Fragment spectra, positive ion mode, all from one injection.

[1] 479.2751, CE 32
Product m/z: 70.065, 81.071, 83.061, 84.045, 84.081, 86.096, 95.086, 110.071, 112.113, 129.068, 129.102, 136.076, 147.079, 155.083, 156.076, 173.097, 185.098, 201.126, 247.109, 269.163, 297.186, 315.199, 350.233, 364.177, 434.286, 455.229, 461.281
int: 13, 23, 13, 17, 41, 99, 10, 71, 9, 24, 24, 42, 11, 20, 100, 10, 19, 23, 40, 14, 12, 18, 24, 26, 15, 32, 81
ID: Tentative composition C25H39N2O7+. This ion alone may not settle the call. The spectrum may be mixed. Retention 493 s.

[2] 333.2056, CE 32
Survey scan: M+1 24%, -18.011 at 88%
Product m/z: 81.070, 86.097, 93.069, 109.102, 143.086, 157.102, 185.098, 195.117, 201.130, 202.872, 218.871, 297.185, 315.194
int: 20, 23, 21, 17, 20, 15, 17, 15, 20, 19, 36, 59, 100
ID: Neutral losses: 2 H2O to 297.185. Fragments with one fitting formula: 157.102 C12H13+, 143.086 C11H11+, 109.102 C8H13+, 86.097 C5H12N+, 81.070 C6H9+. Commonly read as 86.097 (leucine or isoleucine immonium), though other structures fit. Retention 493 s.

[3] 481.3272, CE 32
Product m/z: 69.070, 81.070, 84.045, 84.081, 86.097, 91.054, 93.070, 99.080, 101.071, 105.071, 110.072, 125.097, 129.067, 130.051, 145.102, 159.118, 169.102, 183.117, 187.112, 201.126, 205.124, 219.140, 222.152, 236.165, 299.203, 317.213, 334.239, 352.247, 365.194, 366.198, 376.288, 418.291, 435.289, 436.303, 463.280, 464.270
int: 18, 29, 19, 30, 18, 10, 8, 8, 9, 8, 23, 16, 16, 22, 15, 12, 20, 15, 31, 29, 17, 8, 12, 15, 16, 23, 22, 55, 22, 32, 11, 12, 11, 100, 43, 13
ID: Tentative composition C26H45N2O6+. This ion alone may not settle the call. The spectrum may be mixed. Retention 494 s.

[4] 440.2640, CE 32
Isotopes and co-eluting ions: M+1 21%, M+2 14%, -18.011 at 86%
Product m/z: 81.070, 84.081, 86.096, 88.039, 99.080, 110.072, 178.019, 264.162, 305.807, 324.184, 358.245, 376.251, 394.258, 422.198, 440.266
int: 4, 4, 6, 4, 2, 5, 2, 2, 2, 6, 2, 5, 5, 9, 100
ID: Fragments with one fitting formula: 88.039 C3H6NO2+, 86.096 C5H12N+, 84.081 C5H10N+, 81.070 C6H9+. Commonly read as 86.096 (leucine or isoleucine immonium), 84.081 (lysine or pipecolate immonium), though other structures fit. Retention 494 s.

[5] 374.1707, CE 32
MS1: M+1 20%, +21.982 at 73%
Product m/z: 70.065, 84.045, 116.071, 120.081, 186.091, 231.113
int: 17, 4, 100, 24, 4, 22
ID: Tentatively O=C1CCC(C(=O)NC(Cc2ccccc2)C(=O)N2CCCC2C(=O)O)N1 or a related isomer (C19H23N3O5, [M+H]+). (p = 0.62). Retention 494 s.
Fragment ions: 70.065 C4H8N+ | 84.045 C4H6NO+ | 116.071 C5H10NO2+ | 120.081 C8H10N+ | 231.113 C13H15N2O2+
Candidates, with the chance of each: 62% O=C1CCC(C(=O)NC(Cc2ccccc2)C(=O)N2CCCC2C(=O)O)N1 as [M+H]+ | 8% Glu-Phe-Pro, NC(CCC(=O)O)C(=O)NC(Cc1ccccc1)C(=O)N1CCCC1C(=O)O as [M+H-H2O]+ | 30% none of these

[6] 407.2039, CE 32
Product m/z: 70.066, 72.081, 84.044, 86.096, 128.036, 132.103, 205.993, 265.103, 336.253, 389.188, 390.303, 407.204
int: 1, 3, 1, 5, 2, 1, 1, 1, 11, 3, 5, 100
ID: Fragments with one fitting formula: 86.096 C5H12N+, 84.044 C4H6NO+, 72.081 C4H10N+, 70.066 C4H8N+. Commonly read as 86.096 (leucine or isoleucine immonium), though other structures fit. The spectrum may be mixed. Retention 495 s.

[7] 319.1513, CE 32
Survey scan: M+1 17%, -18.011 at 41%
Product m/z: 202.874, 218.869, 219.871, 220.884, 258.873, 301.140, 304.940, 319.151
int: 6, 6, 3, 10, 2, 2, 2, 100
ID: Tentative composition C16H24NaO5+. A better scan would help confirm this. Retention 495 s.

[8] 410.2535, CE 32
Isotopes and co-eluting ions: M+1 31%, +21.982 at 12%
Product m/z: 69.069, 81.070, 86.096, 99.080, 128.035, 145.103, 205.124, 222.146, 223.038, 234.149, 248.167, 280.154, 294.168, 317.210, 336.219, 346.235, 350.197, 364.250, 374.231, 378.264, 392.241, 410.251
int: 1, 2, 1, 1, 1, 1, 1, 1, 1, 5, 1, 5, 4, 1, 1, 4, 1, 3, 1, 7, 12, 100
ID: Fragments with one fitting formula: 86.096 C5H12N+, 81.070 C6H9+, 69.069 C5H9+. Retention 495 s.

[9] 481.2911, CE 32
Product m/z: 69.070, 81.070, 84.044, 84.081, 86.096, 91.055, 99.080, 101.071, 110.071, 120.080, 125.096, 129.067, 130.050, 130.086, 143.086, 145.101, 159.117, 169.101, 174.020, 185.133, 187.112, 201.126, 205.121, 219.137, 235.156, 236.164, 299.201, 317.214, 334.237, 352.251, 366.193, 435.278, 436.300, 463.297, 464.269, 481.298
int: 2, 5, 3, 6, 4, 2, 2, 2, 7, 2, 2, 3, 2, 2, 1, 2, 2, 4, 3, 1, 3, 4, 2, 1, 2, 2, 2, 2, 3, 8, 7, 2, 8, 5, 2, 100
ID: Fragments with one fitting formula: 169.101 C13H13+, 159.117 C12H15+, 145.101 C11H13+, 143.086 C11H11+, 130.086 C6H12NO2+, 130.050 C5H8NO3+, 125.096 C8H13O+, 110.071 C5H8N3+, 101.071 C4H9N2O+, 99.080 C6H11O+, 86.096 C5H12N+, 84.081 C5H10N+, 84.044 C4H6NO+, 81.070 C6H9+, 69.070 C5H9+. Commonly read as 110.071 (histidine immonium), 86.096 (leucine or isoleucine immonium), 84.081 (lysine or pipecolate immonium), though other structures fit. The spectrum may be mixed. Retention 495 s.

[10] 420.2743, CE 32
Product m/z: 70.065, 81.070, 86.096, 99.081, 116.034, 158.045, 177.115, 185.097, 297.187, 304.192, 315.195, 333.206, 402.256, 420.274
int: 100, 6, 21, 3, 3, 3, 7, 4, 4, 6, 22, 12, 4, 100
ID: Tentative composition C24H38NO5+. (p = 0.51) The spectrum may be mixed. Retention 496 s.
Fragment ions: 70.065 C4H8N+ | 81.070 C6H9+ | 86.096 C5H12N+ | 304.192 C18H26NO3+ | 315.195 C20H27O3+ | 333.206 C20H29O4+ loss of C4H9NO | 420.274 C24H38NO5+ precursor

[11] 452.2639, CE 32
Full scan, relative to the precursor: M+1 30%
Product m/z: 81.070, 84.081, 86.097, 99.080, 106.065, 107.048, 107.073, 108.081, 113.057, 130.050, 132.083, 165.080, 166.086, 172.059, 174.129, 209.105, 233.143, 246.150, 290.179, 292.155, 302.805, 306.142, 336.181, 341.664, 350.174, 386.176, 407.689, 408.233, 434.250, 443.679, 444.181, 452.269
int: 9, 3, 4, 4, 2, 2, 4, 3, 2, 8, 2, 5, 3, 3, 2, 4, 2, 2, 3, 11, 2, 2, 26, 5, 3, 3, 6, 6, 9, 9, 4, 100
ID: Fragments with one fitting formula: 130.050 C5H8NO3+, 108.081 C7H10N+, 106.065 C7H8N+, 99.080 C6H11O+, 86.097 C5H12N+, 84.081 C5H10N+, 81.070 C6H9+. Retention 496 s.

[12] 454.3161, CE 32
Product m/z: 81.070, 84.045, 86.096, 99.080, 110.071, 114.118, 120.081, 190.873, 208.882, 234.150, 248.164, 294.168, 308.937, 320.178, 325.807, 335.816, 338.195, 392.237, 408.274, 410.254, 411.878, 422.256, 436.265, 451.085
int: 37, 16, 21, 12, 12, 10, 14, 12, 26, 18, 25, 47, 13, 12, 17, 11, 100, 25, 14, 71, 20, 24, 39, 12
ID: C25H44NO6+; most likely C25H44NO6 as [M]+. No structure assigned. A better scan would help confirm this. (p = 0.72) The spectrum may be mixed. Retention 496 s.
Fragment ions: 81.070 C6H9+ | 84.045 C4H6NO+ | 86.096 C5H12N+ | 99.080 C6H11O+ | 120.081 C8H10N+ | 248.164 C15H22NO2+ | 338.195 C18H28NO5+ | 408.274 C23H38NO5+ loss of C2H6O | 410.254 C22H36NO6+ loss of C3H8

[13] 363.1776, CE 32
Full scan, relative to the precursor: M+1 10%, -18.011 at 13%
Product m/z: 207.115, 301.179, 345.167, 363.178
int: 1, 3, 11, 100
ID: Tentative composition C18H28NaO6+. (p = 0.81). Retention 497 s.
Fragment ions: 301.179 C17H26NaO3+ loss of CH2O3 | 345.167 C18H26NaO5+ loss of H2O | 363.178 C18H28NaO6+ precursor

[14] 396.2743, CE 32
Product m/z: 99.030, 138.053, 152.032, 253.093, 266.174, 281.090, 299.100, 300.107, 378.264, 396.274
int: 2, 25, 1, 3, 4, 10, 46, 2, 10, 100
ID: Tentative composition C22H38NO5+. A better scan would help confirm this. The spectrum may be mixed. Retention 497 s.

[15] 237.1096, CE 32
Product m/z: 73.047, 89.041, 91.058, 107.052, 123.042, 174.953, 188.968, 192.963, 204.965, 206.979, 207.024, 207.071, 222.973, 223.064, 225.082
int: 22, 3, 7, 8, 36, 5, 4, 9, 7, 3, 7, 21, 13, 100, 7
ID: Likely siloxane background ion. (p = 0.95) The spectrum may be mixed. Retention 497 s.

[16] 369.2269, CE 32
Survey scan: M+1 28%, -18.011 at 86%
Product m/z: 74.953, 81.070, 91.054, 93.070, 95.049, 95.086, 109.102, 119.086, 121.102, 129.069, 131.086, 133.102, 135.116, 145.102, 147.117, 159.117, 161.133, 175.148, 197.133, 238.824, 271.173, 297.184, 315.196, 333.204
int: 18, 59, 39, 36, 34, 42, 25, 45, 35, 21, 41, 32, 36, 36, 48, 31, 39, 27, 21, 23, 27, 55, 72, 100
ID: Ion formula C20H33O6+; adduct and structure open. (p = 0.99). Retention 498 s.
Fragment ions: 81.070 C6H9+ | 91.054 C7H7+ | 93.070 C7H9+ | 95.049 C6H7O+ | 95.086 C7H11+ | 109.102 C8H13+ | 119.086 C9H11+ | 121.102 C9H13+ | 131.086 C10H11+ | 133.102 C10H13+ | 135.116 C10H15+ | 145.102 C11H13+ | 147.117 C11H15+ | 159.117 C12H15+ | 161.133 C12H17+ | 175.148 C13H19+ | 197.133 C15H17+ | 315.196 C20H27O3+ loss of 3 H2O

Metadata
Species: Homo sapiens
MS platform: Thermo Q Exactive HF-X Orbitrap
Clinical group: normal semen quality
Birth outcome: Not-live birth
Material: seminal plasma
This injection: seminal quality: NSQ; chromatography: Reversed phase; Acquity UPLC HSS T3 C18 (100 x 2.1mm, 1.8um)
Title: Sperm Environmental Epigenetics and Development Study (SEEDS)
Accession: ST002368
